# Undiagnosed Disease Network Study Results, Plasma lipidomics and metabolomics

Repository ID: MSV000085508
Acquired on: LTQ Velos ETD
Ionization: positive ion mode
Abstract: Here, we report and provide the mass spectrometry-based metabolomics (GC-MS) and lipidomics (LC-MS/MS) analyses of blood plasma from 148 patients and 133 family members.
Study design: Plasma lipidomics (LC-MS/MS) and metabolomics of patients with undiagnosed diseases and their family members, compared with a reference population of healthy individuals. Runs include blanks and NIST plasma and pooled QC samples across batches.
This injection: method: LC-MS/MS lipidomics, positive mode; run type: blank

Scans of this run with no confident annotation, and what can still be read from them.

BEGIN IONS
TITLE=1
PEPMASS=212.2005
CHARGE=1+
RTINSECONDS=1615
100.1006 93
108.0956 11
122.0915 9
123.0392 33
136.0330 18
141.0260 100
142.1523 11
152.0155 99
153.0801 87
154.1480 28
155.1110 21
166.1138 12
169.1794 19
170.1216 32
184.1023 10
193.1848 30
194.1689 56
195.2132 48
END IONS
Tentative composition C13H26NO+. Some main peaks are unassigned, so the spectrum may be mixed.

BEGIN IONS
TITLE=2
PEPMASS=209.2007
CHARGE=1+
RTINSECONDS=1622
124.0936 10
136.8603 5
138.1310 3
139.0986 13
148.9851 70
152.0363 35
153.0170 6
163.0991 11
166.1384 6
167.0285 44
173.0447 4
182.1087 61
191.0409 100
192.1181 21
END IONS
Tentative composition C13H25N2+. A better scan would help confirm this. Some main peaks are unassigned, so the spectrum may be mixed.

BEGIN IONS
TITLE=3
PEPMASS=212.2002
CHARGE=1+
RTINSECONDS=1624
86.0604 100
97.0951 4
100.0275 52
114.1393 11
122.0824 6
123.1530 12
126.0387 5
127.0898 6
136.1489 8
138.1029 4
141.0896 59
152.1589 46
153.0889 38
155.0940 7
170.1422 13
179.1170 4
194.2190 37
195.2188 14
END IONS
Tentative composition C13H26NO+. Some main peaks are unassigned, so the spectrum may be mixed.

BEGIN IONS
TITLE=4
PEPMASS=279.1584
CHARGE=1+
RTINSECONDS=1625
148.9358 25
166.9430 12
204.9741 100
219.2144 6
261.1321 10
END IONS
The ion is C16H23O4+. A better scan would help confirm this. Some main peaks are unassigned, so the spectrum may be mixed.

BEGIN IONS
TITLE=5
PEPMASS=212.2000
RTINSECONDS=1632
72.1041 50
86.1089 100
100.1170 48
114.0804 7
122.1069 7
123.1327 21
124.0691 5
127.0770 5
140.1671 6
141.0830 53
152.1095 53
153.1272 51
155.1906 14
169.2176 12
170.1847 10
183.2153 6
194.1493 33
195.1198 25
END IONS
Tentative composition C13H26NO+. Some main peaks are unassigned, so the spectrum may be mixed.

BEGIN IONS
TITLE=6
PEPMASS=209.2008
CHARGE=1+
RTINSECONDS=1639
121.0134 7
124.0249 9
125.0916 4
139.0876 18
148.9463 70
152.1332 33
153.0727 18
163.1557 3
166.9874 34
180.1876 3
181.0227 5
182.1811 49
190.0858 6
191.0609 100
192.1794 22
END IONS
The ion is C13H25N2+. A better scan would help confirm this. Some main peaks are unassigned, so the spectrum may be mixed.

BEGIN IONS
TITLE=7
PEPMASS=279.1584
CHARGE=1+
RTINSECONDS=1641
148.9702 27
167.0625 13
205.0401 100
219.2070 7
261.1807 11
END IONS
The ion is C16H23O4+. A better scan would help confirm this. Some main peaks are unassigned, so the spectrum may be mixed.

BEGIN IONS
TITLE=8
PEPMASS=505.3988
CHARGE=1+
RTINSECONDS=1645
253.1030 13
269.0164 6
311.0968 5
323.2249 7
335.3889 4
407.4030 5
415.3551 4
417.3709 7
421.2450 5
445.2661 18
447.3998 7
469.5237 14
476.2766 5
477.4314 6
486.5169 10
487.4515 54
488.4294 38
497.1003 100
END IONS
Tentative composition C30H53N2O4+. A better scan would help confirm this. Some main peaks are unassigned, so the spectrum may be mixed.

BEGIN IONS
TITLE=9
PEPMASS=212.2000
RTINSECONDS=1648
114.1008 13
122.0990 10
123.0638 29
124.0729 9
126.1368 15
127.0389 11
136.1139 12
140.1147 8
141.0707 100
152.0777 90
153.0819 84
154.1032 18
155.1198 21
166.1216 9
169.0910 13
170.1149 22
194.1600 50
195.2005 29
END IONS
Tentative composition C13H26NO+. Some main peaks are unassigned, so the spectrum may be mixed.

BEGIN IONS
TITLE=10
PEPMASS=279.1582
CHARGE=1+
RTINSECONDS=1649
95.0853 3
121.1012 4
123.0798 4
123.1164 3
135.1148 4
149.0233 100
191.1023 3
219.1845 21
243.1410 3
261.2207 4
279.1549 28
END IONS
Likely formula C16H22O4 ([M+H]+, ion C16H23O4+). Likely class: Benzene and substituted derivatives.
Structure candidates for C16H22O4 [M+H]+, most likely first: Dibutyl phthalate, CCCCOC(=O)c1ccccc1C(=O)OCCCC (0.13) | Octyl hydrogen phthalate, CCCCCCCCOC(=O)c1ccccc1C(=O)O (0.04) | Diisobutyl phthalate, CC(C)COC(=O)c1ccccc1C(=O)OCC(C)C (0.04) | other (0.79)
Peaks: 149.0233: C8H5O3+ | 123.0798: C8H11O+

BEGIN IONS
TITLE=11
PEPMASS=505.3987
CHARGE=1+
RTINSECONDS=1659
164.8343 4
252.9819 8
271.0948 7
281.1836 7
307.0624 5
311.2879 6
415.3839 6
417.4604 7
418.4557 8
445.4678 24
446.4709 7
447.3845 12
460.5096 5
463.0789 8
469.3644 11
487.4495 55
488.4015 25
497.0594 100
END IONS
Tentative composition C30H53N2O4+. A better scan would help confirm this. Some main peaks are unassigned, so the spectrum may be mixed.

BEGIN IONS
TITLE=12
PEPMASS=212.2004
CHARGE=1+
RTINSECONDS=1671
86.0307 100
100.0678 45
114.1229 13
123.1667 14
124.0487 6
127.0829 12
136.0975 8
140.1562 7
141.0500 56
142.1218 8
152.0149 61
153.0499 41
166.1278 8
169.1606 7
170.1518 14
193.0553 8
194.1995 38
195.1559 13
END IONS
Tentative composition C13H26NO+. Some main peaks are unassigned, so the spectrum may be mixed.

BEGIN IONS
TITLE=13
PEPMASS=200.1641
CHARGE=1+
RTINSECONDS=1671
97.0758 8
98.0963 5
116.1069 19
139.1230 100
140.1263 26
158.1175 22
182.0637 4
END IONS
Tentative composition C11H22NO2+. This spectrum alone may not be enough to confirm it.

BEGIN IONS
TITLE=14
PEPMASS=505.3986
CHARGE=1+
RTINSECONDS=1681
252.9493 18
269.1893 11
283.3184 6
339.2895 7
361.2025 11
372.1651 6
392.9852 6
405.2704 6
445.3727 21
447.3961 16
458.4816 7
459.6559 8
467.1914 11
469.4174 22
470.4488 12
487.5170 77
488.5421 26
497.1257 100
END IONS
Tentative composition C30H53N2O4+. A better scan would help confirm this. Some main peaks are unassigned, so the spectrum may be mixed.

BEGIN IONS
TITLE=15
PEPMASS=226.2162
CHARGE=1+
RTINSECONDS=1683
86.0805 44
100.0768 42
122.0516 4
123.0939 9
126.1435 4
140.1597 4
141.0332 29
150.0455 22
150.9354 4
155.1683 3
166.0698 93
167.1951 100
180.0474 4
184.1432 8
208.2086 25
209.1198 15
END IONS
Tentative composition C14H28NO+. Some main peaks are unassigned, so the spectrum may be mixed.

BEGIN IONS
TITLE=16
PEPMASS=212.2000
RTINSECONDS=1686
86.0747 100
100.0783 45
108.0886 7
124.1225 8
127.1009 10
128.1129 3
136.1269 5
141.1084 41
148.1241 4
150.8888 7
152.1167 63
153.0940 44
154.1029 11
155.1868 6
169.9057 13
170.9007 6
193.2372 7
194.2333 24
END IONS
Tentative composition C13H26NO+. Some main peaks are unassigned, so the spectrum may be mixed.

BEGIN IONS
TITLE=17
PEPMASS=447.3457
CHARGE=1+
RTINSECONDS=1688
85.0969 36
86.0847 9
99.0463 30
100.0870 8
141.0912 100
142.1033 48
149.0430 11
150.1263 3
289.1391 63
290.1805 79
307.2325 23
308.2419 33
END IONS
Tentative composition C28H47O4+. Some main peaks are unassigned, so the spectrum may be mixed.

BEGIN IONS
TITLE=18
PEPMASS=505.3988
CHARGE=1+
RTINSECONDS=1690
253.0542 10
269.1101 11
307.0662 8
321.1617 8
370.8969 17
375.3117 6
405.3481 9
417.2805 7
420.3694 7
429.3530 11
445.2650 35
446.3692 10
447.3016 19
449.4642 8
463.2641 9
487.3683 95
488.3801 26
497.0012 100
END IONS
Tentative composition C30H53N2O4+. A better scan would help confirm this. Some main peaks are unassigned, so the spectrum may be mixed.

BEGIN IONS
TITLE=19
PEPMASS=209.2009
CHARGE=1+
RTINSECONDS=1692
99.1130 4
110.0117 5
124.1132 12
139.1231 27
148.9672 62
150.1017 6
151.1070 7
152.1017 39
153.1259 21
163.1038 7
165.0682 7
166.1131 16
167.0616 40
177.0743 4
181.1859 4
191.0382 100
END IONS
By mass alone: 139.1231 C8H15N2+, 124.1132 C8H14N+. Formula: undetermined. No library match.

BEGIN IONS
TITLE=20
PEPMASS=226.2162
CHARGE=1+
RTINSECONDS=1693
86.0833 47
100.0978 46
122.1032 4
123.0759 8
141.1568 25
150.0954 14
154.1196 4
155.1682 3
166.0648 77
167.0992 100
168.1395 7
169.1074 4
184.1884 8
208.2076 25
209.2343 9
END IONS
Tentative composition C14H28NO+. Some main peaks are unassigned, so the spectrum may be mixed.

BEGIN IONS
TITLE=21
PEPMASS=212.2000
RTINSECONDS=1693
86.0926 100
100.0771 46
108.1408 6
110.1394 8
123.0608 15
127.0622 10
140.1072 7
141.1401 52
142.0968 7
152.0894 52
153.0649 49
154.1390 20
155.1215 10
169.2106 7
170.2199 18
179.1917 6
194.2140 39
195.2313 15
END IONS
Tentative composition C13H26NO+. Some main peaks are unassigned, so the spectrum may be mixed.

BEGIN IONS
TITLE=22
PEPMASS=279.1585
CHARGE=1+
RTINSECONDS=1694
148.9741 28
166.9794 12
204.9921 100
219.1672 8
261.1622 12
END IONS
The ion is C16H23O4+. A better scan would help confirm this. Some main peaks are unassigned, so the spectrum may be mixed.

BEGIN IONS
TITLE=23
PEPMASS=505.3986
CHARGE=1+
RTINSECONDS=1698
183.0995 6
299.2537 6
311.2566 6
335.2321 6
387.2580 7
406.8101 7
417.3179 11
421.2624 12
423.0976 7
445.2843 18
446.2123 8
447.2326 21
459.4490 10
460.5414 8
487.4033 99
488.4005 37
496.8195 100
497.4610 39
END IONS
Tentative composition C30H53N2O4+. A better scan would help confirm this. Some main peaks are unassigned, so the spectrum may be mixed.

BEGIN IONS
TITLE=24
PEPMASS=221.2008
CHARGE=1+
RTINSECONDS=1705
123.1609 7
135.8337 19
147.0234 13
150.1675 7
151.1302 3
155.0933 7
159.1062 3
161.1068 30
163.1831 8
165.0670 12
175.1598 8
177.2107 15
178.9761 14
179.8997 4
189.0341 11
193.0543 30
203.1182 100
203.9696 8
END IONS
Neutral losses: CO2 to 177.2107. Formula: undetermined. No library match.

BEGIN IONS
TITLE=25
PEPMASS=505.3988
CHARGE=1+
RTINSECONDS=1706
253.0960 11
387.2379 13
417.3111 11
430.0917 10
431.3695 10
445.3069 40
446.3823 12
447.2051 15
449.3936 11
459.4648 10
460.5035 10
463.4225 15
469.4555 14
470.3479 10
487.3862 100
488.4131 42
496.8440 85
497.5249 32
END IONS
Tentative composition C30H53N2O4+. Some main peaks are unassigned, so the spectrum may be mixed.
